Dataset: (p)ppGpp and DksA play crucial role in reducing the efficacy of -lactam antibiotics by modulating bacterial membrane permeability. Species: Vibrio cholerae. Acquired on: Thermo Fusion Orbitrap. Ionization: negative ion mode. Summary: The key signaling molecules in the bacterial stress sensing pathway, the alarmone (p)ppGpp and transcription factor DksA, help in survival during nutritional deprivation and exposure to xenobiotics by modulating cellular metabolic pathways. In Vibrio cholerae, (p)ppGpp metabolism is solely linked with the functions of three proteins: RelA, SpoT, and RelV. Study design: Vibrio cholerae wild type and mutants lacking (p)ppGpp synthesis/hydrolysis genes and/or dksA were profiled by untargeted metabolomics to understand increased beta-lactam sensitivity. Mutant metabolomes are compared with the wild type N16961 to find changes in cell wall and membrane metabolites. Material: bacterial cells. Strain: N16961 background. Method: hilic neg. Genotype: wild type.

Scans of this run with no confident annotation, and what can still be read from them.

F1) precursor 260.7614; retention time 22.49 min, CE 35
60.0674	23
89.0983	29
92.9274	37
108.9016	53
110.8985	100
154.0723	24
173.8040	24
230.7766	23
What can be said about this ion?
Reads as inorganic or metal-containing ion. This scan alone may not settle the call.

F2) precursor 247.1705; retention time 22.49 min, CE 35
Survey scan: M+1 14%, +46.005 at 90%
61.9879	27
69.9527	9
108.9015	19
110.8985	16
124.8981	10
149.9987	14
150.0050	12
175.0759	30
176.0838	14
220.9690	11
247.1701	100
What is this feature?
Tentative composition C16H23O2-.

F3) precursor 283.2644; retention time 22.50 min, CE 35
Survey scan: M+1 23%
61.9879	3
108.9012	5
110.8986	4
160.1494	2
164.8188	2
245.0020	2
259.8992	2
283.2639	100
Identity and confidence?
Tentative composition C18H35O2-.

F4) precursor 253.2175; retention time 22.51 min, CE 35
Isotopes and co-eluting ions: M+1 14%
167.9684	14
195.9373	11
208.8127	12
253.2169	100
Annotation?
Tentative composition C16H29O2-.

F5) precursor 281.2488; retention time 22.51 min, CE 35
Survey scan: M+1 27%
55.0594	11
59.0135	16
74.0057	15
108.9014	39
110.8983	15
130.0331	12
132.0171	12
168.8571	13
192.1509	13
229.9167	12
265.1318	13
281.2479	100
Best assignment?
Tentative composition C18H33O2-. This scan alone may not settle the call. Much of the strong signal is not assigned to this ion.

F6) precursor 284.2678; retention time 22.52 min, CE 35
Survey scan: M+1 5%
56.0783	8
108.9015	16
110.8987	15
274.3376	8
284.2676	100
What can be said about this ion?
Tentative composition C18H35O2-. The selected precursor is its M+1 isotope peak.

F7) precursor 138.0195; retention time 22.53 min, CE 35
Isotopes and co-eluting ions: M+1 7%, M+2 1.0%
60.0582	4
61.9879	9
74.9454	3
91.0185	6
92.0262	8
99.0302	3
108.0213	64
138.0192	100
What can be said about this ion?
Composition C6H4NO3-; not identified further.

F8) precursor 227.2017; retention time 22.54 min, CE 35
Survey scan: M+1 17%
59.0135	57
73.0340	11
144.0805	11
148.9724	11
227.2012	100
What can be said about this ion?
Ion C14H27O2-, likely [M-H]- of C14H28O2; structure open.
Candidates for C14H28O2 [M-H]-, with the chance of each: Dodecyl acetate, CCCCCCCCCCCCOC(C)=O: 25% | dodecan-6-yl acetate, CCCCCCC(CCCCC)OC(C)=O: 3% | not listed: 72%
Annotated peaks: 227.2012 C14H27O2- precursor | 59.0135 C2H3O2-

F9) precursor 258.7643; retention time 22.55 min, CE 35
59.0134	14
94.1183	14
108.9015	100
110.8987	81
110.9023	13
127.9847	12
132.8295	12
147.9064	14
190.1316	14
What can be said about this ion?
Reads as inorganic or metal-containing ion. This scan alone may not settle the call.

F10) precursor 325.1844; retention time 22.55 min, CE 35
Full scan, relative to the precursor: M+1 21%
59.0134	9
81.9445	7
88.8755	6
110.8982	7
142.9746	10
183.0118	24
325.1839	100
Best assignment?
Ion C18H29O3S-, likely [M-H]- of C18H30O3S; structure open. Class: Benzene and substituted derivatives. This scan alone may not settle the call.
Candidates for C18H30O3S [M-H]-, with the chance of each: 4-dodecan-3-ylbenzenesulfonic acid, CCCCCCCCCC(CC)c1ccc(S(=O)(=O)O)cc1: 10% | 4-dodecan-2-ylbenzenesulfonic acid, CCCCCCCCCCC(C)c1ccc(S(=O)(=O)O)cc1: 6% | Dodecylbenzenesulfonic acid, CCCCCCCCCCCCc1ccc(S(=O)(=O)O)cc1: 5% | 4-dodecan-4-ylbenzenesulfonic acid, CCCCCCCCC(CCC)c1ccc(S(=O)(=O)O)cc1: 3% | 4-dodecan-5-ylbenzenesulfonic acid, CCCCCCCC(CCCC)c1ccc(S(=O)(=O)O)cc1: 3% | not listed: 73%
Annotated peaks: 325.1839 C18H29O3S- precursor | 183.0118 C8H7O3S- | 59.0134 C2H3O2-

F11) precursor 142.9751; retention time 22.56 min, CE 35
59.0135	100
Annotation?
Tentative composition C2H4ClO5-. Another ion of the same compound would help confirm this. The spectrum may be mixed.

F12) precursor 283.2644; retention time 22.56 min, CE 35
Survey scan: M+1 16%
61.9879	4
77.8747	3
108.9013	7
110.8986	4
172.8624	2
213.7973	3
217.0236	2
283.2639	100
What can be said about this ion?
Tentative composition C18H35O2-.

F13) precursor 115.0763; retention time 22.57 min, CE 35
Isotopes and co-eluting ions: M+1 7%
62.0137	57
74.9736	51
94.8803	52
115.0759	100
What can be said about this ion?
Tentative composition C6H11O2-. This scan alone may not settle the call. Much of the strong signal is not assigned to this ion.

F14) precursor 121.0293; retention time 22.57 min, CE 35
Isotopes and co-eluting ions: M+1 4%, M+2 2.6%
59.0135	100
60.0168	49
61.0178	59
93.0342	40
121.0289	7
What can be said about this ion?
Ion C7H5O2-, likely [M-H]- of C7H6O2; structure open.

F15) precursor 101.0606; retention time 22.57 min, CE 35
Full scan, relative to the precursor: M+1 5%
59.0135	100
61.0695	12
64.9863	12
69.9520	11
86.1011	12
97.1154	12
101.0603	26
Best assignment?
Composition C5H9O2-; not identified further. This scan alone may not settle the call.
Annotated peaks: 101.0603 C5H9O2- precursor | 59.0135 C2H3O2-
